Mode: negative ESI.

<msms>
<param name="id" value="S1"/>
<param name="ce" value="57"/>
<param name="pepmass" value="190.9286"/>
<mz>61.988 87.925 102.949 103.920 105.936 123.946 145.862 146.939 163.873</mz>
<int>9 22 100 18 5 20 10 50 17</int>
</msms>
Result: Likely inorganic or metal-containing ion. (p = 0.80). Observed at 342 s.

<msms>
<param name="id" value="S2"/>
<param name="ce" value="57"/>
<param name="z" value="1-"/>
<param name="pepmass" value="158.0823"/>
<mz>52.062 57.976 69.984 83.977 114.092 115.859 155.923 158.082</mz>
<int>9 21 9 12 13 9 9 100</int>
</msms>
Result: Composition C7H12NO3-; not identified further. A better scan would help confirm this. Observed at 340 s.

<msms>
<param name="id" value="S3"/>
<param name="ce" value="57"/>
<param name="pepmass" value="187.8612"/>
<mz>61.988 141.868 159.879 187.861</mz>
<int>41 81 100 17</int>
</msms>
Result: Likely inorganic or metal-containing ion. (p = 0.80). Observed at 342 s.

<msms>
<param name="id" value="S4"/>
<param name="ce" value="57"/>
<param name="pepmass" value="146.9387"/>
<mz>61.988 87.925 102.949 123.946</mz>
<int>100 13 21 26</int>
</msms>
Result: Likely inorganic or metal-containing ion. (p = 0.80) The spectrum may be mixed. Observed at 340 s.

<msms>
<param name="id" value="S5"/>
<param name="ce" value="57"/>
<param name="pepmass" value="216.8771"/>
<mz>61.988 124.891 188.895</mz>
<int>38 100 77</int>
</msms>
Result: Likely inorganic or metal-containing ion. (p = 0.80). Observed at 339 s.

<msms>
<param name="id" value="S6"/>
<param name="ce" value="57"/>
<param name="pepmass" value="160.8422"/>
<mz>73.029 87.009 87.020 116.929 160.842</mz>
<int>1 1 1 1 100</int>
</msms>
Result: Likely inorganic or metal-containing ion. A better scan would help confirm this. (p = 0.78). Observed at 338 s.

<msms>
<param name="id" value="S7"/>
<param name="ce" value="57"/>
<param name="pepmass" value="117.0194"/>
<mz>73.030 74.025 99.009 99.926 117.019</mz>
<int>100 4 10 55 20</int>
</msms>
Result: [M-H]- of C4H6O4, probably Succinic acid, O=C(O)CCC(=O)O. (p = 0.75). Observed at 339 s.
Fragment ions: 73.030 C3H5O2- (CO2 lost) | 99.009 C4H3O3- (H2O lost) | 117.019 C4H5O4- (precursor)
Candidates for C4H6O4 [M-H]-, with the chance of each: 75% Succinic acid, O=C(O)CCC(=O)O | 25% something else

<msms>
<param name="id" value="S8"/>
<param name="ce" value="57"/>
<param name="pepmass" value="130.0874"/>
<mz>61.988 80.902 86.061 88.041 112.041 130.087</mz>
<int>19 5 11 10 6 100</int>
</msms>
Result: Composition C6H12NO2-; not identified further. Observed at 339 s.

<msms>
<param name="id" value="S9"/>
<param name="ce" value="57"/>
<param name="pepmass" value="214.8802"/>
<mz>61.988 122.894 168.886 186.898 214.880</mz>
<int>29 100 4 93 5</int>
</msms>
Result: Likely inorganic or metal-containing ion. (p = 0.80). Observed at 339 s.

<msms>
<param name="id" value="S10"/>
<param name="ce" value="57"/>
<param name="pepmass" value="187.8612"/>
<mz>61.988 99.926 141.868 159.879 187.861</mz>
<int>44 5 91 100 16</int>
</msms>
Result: Likely inorganic or metal-containing ion. (p = 0.80). Observed at 338 s.

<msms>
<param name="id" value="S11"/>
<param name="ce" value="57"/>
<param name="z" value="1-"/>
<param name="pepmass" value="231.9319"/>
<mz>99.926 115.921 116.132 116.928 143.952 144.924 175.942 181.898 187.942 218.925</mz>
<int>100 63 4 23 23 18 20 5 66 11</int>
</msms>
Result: Likely inorganic or metal-containing ion. (p = 0.80). Observed at 341 s.

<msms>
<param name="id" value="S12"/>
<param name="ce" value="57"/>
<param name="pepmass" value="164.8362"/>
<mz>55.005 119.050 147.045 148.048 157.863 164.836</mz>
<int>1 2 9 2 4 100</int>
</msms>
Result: Likely inorganic or metal-containing ion. A better scan would help confirm this. (p = 0.78). Observed at 341 s.

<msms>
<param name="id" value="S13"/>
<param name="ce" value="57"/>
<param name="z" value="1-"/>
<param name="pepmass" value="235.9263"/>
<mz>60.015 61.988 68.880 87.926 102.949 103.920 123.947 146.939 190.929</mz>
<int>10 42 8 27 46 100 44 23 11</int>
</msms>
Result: Likely inorganic or metal-containing ion. (p = 0.80). Observed at 342 s.

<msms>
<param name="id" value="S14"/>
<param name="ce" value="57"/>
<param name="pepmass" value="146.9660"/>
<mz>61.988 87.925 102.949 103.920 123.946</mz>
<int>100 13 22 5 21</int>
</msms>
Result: Likely inorganic or metal-containing ion. (p = 0.80) The spectrum may be mixed. Observed at 339 s.

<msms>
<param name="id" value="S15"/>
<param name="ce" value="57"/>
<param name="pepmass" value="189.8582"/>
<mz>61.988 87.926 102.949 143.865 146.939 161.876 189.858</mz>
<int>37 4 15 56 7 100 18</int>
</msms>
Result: Likely inorganic or metal-containing ion. (p = 0.80). Observed at 342 s.

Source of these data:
Study organism: Eggerthella lenta
Acquired on: Thermo Q Exactive HF hybrid Orbitrap
Run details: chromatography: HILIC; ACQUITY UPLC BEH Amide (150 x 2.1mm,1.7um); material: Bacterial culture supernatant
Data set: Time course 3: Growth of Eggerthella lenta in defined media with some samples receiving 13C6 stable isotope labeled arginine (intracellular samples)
